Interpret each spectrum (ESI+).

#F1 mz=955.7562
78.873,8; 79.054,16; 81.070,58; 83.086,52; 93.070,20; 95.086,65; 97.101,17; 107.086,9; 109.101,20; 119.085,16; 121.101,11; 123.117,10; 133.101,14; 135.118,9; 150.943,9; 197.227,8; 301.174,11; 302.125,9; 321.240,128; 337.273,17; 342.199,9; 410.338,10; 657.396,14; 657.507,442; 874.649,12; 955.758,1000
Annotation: By mass alone: 95.086 C7H11+, 83.086 C6H11+, 81.070 C6H9+. Formula: undetermined. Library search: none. Elutes at 12.9 min.

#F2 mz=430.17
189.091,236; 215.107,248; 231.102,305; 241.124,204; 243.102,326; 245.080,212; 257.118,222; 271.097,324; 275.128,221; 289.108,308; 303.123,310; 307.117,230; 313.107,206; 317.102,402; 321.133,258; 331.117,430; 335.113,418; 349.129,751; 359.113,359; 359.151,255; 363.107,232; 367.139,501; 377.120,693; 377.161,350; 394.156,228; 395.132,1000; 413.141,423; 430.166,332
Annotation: Formula: undetermined. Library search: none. Elutes at 4.0 min.

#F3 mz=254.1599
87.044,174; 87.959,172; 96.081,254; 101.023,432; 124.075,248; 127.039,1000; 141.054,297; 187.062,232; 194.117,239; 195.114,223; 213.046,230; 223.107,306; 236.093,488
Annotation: Formula: undetermined. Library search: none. Elutes at 0.9 min.

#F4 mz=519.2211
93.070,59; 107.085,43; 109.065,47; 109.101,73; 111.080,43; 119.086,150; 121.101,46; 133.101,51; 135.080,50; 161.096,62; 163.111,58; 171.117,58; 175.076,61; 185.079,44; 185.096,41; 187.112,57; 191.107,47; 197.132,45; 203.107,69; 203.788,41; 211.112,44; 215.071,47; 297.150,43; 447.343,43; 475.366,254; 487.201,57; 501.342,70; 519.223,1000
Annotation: By mass alone: 171.117 C13H15+, 133.101 C10H13+, 121.101 C9H13+, 119.086 C9H11+, 109.101 C8H13+, 107.085 C8H11+, 93.070 C7H9+. Formula: undetermined. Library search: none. Elutes at 8.7 min.

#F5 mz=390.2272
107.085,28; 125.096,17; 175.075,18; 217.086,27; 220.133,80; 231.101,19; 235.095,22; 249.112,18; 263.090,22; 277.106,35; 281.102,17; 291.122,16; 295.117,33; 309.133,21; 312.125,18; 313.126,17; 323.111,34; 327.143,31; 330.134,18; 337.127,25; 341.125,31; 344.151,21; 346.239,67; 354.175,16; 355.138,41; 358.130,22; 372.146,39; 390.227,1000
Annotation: By mass alone: 107.085 C8H11+. Formula: undetermined. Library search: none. Elutes at 5.3 min.

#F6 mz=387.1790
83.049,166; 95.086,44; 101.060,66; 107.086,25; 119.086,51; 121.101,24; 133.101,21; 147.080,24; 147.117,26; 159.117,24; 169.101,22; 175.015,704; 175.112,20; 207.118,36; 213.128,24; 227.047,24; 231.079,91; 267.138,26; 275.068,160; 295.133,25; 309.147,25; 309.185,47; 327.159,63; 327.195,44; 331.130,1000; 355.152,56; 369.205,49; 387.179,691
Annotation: By mass alone: 119.086 C9H11+, 83.049 C5H7O+. Formula: undetermined. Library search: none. Elutes at 9.5 min.

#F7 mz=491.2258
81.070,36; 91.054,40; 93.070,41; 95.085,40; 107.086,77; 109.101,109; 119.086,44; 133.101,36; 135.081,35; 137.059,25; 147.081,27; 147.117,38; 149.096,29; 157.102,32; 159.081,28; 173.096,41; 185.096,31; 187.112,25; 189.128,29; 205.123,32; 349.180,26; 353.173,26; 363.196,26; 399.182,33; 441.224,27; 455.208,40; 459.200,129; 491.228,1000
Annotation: By mass alone: 147.117 C11H15+, 135.081 C9H11O+, 133.101 C10H13+, 119.086 C9H11+, 109.101 C8H13+, 107.086 C8H11+, 95.085 C7H11+, 93.070 C7H9+, 91.054 C7H7+, 81.070 C6H9+. Commonly read as 91.054 (benzyl or tropylium), though other structures fit. Formula: undetermined. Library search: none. Elutes at 9.9 min.

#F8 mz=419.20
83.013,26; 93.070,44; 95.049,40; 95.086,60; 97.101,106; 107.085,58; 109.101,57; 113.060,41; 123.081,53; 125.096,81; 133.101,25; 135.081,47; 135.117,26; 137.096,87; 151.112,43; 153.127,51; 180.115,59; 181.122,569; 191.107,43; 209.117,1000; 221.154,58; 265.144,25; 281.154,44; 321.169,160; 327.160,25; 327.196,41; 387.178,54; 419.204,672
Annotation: By mass alone: 123.081 C8H11O+, 109.101 C8H13+, 107.085 C8H11+, 97.101 C7H13+, 95.086 C7H11+. Formula: undetermined. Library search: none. Elutes at 10.0 min.

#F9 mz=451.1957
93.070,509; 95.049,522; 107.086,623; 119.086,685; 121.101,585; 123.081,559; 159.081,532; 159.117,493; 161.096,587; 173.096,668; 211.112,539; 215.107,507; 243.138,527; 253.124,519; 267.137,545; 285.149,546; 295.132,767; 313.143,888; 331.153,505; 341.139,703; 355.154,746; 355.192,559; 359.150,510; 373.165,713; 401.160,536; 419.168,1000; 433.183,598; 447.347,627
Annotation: Likely calcium adduct ion: CaC17H36N4O5Cl+. Confidence 0.50. Elutes at 7.6 min.

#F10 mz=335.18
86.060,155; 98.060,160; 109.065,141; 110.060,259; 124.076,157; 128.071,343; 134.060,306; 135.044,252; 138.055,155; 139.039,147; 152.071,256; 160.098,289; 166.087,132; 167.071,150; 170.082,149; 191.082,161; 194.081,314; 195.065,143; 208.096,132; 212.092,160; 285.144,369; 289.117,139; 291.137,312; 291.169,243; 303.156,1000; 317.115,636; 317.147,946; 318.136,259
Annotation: By mass alone: 170.082 C8H12NO3+, 152.071 C8H10NO2+, 138.055 C7H8NO2+, 128.071 C6H10NO2+, 110.060 C6H8NO+, 109.065 C7H9O+, 86.060 C4H8NO+. Formula: undetermined. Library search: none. Elutes at 0.7 min.

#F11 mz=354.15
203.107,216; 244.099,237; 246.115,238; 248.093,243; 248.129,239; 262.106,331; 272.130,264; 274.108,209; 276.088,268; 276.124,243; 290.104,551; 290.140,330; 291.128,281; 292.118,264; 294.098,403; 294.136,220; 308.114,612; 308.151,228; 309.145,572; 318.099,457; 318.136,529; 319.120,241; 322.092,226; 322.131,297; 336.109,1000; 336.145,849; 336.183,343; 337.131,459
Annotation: Formula: undetermined. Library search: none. Elutes at 3.4 min.

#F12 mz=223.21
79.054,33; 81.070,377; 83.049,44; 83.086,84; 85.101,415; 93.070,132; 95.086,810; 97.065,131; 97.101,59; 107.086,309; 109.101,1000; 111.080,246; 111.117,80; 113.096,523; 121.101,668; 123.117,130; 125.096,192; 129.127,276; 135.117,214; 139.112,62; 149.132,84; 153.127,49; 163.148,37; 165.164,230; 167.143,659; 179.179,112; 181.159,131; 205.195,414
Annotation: Formula: undetermined. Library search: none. Elutes at 10.8 min.

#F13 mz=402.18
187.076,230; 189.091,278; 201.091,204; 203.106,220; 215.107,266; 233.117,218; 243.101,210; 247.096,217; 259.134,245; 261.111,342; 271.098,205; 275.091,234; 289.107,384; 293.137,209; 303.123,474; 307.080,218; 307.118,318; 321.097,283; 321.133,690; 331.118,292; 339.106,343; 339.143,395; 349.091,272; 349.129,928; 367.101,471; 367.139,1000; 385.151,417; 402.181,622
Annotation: Likely calcium adduct ion: CaC17H32NO7+. Confidence 0.85. Elutes at 4.1 min.

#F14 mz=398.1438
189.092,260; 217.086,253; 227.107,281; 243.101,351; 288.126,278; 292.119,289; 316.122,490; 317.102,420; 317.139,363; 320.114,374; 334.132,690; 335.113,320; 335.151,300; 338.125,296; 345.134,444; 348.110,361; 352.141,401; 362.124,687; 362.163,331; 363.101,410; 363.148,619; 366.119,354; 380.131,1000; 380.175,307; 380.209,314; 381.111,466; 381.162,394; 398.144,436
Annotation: Formula: undetermined. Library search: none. Elutes at 3.6 min.

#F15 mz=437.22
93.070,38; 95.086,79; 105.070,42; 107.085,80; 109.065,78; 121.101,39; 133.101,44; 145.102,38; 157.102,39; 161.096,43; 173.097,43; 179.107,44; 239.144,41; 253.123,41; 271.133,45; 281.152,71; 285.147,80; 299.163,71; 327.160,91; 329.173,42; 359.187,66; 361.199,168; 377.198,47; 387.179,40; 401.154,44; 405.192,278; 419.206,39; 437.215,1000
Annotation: By mass alone: 133.101 C10H13+, 121.101 C9H13+, 107.085 C8H11+, 105.070 C8H9+, 95.086 C7H11+, 93.070 C7H9+. Formula: undetermined. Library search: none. Elutes at 9.4 min.

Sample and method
Source given for the study: environmental samples
Mass spectrometer: Q Exactive
Extract: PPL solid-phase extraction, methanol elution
Material: seawater dissolved organic matter
Method: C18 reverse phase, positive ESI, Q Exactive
Latitude and longitude as deposited: 34.85 N, 121.60 W
Dataset: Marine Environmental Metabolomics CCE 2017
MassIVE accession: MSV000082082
